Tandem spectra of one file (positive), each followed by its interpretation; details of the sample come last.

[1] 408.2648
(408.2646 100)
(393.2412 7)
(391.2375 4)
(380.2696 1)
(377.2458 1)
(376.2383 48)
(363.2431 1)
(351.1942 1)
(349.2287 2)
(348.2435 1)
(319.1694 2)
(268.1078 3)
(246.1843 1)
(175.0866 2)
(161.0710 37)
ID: Tentative composition C25H34N3O2+. This scan alone may not settle the call. Retention 68.0 min.

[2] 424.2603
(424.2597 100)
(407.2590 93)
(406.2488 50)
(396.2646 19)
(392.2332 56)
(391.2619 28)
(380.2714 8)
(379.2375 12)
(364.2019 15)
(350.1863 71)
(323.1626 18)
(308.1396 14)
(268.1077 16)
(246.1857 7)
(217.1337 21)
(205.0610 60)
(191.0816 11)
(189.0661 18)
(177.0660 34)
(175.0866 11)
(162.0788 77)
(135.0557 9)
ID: Ion formula C25H34N3O3+; adduct and structure open. This scan alone may not settle the call. Retention 68.0 min.

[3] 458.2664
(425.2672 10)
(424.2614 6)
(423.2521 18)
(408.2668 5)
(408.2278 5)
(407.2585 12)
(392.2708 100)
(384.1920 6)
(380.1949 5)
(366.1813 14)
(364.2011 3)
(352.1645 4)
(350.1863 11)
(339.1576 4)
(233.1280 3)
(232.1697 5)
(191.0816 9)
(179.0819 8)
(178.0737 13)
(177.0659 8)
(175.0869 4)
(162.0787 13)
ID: Tentative composition C25H36N3O5+. This scan alone may not settle the call. Retention 68.0 min.

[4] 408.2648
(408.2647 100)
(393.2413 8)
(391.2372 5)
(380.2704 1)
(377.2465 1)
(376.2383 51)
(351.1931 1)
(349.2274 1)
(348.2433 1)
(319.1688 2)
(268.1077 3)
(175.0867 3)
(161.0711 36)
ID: Tentative composition C25H34N3O2+. This scan alone may not settle the call. Retention 68.0 min.

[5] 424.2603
(424.2599 99) (C25H34N3O3+ precursor)
(407.2592 100) (C25H33N3O2+•)
(406.2490 45)
(396.2646 20)
(392.2334 59)
(391.2625 31)
(380.2688 8)
(379.2379 13)
(364.2000 13)
(350.1862 77)
(323.1631 21)
(308.1394 11)
(268.1078 16)
(246.1853 8)
(217.1339 20) (C13H17N2O+)
(205.0611 62) (C10H9N2O3+)
(191.0816 10)
(189.0661 20) (C10H9N2O2+)
(177.0661 36) (C9H9N2O2+)
(175.0869 11) (C10H11N2O+)
(162.0788 84) (C9H10N2O+•)
(135.0554 9) (C7H7N2O+)
ID: Ion formula C25H34N3O3+; adduct and structure open. This scan alone may not settle the call. Retention 68.0 min.

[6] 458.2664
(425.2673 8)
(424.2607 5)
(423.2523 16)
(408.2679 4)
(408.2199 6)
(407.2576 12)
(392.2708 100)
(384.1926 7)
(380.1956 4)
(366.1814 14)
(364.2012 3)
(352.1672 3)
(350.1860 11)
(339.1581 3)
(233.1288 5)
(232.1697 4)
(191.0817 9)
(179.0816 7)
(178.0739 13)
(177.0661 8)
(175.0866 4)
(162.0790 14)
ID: Tentative composition C25H36N3O5+. This scan alone may not settle the call. Retention 68.0 min.

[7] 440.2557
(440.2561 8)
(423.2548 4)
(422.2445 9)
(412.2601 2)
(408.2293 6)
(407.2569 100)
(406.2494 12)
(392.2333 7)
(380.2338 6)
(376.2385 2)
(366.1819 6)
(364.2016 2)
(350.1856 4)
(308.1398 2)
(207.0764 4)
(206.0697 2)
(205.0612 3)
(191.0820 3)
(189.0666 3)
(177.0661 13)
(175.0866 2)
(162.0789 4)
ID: Tentative composition C25H34N3O4+. This ion alone may not settle the call. Retention 68.0 min.

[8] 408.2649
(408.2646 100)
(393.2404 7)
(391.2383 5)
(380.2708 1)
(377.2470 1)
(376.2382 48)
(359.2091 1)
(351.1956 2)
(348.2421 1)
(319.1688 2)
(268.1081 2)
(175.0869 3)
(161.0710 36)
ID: Tentative composition C25H34N3O2+. This scan alone may not settle the call. Retention 68.0 min.

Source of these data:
Organism: Streptomyces coelicolor
Instrument: Diones UltiMate 3000
Preparation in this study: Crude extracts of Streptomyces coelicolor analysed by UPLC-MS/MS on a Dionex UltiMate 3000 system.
Dataset: Streptomyces data August 2019
Tags: Streptomyces
